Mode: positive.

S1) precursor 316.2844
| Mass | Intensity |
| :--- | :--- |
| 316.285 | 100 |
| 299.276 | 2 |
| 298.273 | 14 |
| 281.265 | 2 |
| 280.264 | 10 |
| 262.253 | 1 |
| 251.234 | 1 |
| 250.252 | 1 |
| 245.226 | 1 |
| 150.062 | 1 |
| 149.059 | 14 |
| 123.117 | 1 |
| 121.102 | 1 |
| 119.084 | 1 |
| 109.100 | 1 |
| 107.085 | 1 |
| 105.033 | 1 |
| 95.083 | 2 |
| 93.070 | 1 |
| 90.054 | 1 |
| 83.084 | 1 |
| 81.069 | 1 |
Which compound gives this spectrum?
Losses from the precursor: H2O to 298.273. Best ion formula, uncertain: C18H38NO3+. This scan alone may not settle the call. tR 4.9 min.

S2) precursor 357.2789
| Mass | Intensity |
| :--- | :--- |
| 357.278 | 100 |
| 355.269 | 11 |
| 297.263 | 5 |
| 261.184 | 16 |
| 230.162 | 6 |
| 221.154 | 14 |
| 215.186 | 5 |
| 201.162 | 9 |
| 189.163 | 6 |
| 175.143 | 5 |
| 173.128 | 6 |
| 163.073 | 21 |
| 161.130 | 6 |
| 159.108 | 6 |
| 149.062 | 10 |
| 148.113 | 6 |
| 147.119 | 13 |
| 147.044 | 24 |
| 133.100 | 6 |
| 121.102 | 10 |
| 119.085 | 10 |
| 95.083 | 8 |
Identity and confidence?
Peaks explained: 261.184 C17H25O2+, 147.044 C9H7O2+, 119.085 C9H11+. Best ion formula, uncertain: C24H37O2+. tR 4.9 min.

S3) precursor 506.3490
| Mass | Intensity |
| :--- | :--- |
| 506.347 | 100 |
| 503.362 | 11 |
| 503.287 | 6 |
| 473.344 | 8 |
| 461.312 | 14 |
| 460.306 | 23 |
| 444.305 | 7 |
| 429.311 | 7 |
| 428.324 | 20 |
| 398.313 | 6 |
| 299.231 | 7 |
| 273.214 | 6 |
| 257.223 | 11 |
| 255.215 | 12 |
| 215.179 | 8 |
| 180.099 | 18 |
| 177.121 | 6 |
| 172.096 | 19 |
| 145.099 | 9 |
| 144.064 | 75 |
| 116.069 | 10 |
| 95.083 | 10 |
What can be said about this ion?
Losses from the precursor: C2H6O to 460.306. Best ion formula, uncertain: C29H48NO6+. This scan alone may not settle the call. tR 4.9 min.

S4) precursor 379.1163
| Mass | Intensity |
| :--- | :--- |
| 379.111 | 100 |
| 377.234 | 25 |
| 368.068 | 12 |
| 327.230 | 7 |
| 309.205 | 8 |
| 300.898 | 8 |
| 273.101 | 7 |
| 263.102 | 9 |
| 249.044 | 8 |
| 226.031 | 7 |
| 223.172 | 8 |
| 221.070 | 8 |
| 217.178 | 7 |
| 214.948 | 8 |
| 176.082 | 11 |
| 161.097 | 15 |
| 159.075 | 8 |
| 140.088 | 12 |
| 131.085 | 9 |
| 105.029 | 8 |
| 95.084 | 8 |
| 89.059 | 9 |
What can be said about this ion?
Best ion formula, uncertain: C20H20NaO6+. This scan alone may not settle the call. tR 5.0 min.

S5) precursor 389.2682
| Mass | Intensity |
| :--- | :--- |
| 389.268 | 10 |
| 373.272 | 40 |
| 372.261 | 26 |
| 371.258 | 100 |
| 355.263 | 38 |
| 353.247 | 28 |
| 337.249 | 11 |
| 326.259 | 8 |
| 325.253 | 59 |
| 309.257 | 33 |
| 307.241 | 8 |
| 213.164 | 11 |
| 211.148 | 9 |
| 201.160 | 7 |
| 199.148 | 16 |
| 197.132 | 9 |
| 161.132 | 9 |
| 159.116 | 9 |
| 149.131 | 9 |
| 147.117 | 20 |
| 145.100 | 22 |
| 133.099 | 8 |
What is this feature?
Losses from the precursor: 2 H2O to 353.247. Assigned ions: 353.247 C24H33O2+, 325.253 C23H33O+, 309.257 C23H33+, 145.100 C11H13+. Composition C24H37O4+; not identified further. tR 5.0 min.

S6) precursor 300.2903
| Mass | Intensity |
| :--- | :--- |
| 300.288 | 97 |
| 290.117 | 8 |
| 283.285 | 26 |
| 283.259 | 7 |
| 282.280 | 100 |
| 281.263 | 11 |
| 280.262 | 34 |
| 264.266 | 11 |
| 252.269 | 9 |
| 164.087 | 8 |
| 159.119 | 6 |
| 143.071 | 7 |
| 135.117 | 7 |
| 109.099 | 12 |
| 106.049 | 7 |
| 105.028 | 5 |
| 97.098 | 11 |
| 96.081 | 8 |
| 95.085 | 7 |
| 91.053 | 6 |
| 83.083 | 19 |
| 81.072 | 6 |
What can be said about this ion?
Losses from the precursor: H2O to 282.280. Peaks explained: 264.266 C18H34N+, 96.081 C6H10N+, 95.085 C7H11+. Composition C18H38NO2+; not identified further. tR 5.2 min.

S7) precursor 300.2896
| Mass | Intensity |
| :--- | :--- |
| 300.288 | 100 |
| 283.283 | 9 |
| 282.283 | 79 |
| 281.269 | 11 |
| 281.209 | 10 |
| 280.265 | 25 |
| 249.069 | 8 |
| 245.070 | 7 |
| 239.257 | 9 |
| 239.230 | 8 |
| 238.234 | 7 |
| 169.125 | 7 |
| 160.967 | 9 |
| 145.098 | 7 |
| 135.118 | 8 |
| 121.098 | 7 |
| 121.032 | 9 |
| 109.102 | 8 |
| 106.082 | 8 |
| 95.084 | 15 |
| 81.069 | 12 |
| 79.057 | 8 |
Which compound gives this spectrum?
Assigned ions: 95.084 C7H11+, 81.069 C6H9+. Composition C18H38NO2+; not identified further. tR 5.2 min.

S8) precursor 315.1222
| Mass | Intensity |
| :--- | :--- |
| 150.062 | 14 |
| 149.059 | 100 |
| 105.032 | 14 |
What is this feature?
Peaks explained: 149.059 C9H9O2+, 105.032 C7H5O+. [M+H]+ of C18H18O5; best candidate, uncertain: Diethylene glycol dibenzoate, O=C(OCCOCCOC(=O)c1ccccc1)c1ccccc1. tR 5.3 min.
Possible structures for C18H18O5 [M+H]+ (probability): Diethylene glycol dibenzoate, O=C(OCCOCCOC(=O)c1ccccc1)c1ccccc1, p=0.62; none of these, p=0.38

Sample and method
Source: Homo sapiens
MS platform: maXis
Material: feces
Title: Danone fermentation study
Tags: fecal, fermentation, fermented foods
Repository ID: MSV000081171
